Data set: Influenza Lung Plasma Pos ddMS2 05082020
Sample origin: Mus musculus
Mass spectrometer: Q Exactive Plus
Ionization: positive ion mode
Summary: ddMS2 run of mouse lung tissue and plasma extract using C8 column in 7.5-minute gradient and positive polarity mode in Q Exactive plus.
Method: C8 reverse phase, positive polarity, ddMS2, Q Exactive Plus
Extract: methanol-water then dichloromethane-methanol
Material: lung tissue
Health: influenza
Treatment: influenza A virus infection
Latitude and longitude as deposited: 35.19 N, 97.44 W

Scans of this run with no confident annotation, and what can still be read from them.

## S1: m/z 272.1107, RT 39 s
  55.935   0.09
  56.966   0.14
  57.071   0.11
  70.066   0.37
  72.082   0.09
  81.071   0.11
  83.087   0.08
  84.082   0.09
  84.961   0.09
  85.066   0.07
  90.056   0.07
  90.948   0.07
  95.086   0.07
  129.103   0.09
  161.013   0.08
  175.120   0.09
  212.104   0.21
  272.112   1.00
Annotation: Small ions: 129.103 C6H13N2O+, 95.086 C7H11+, 90.056 C3H8NO2+, 85.066 C5H9O+, 84.082 C5H10N+, 83.087 C6H11+, 81.071 C6H9+, 72.082 C4H10N+, 70.066 C4H8N+, 57.071 C4H9+. Possible markers: 84.082 (lysine or pipecolate immonium), 70.066 (proline immonium).

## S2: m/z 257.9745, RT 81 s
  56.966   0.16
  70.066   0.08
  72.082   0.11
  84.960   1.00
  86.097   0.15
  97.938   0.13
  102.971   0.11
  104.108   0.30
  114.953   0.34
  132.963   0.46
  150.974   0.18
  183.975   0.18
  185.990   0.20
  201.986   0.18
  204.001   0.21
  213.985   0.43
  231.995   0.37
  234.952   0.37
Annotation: Likely inorganic or metal-containing ion. Confidence 0.80.

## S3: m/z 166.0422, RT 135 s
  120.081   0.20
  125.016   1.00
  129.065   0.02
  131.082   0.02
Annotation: Formula candidates: C9H9ClN+ 0.53. The first would be C9H8ClN as [M+H]+.

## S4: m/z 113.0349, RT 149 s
  67.055   0.03
  68.050   0.02
  69.034   0.06
  70.030   0.37 C3H4NO+ loss of HNCO
  70.066   0.02
  71.050   0.02
  85.065   0.01
  89.003   0.01
  90.002   0.06
  95.025   0.04 C4H3N2O+ loss of H2O
  95.050   0.01
  95.086   0.01
  96.009   0.22 C4H2NO2+ loss of NH3
  96.045   0.03
  99.007   0.03
  113.035   1.00 C4H5N2O2+ (precursor)
Annotation: Likely Uracil, O=c1cc[nH]c(=O)[nH]1 (C4H4N2O2, [M+H]+). Confidence 0.78.
Candidates for C4H4N2O2 [M+H]+, with the chance of each: Uracil, O=c1cc[nH]c(=O)[nH]1 (0.78); not listed (0.22)

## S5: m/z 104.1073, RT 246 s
  57.840   0.01
  58.066   0.12 C3H8N+ dimethyliminium
  60.082   0.26 C3H10N+ protonated trimethylamine
  69.673   0.01
  82.212   0.01
  104.108   1.00 C5H14NO+ (precursor)
Annotation: C5H14NO, seen as [M]+; assigned to Choline, C[N+](C)(C)CCO. Confidence 0.92.
Candidates for C5H14NO [M]+, with the chance of each: Choline, C[N+](C)(C)CCO (0.92); not listed (0.08)

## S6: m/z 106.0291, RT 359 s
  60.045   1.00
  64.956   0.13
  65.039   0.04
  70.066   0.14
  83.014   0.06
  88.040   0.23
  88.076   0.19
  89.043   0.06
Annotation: Unknown.
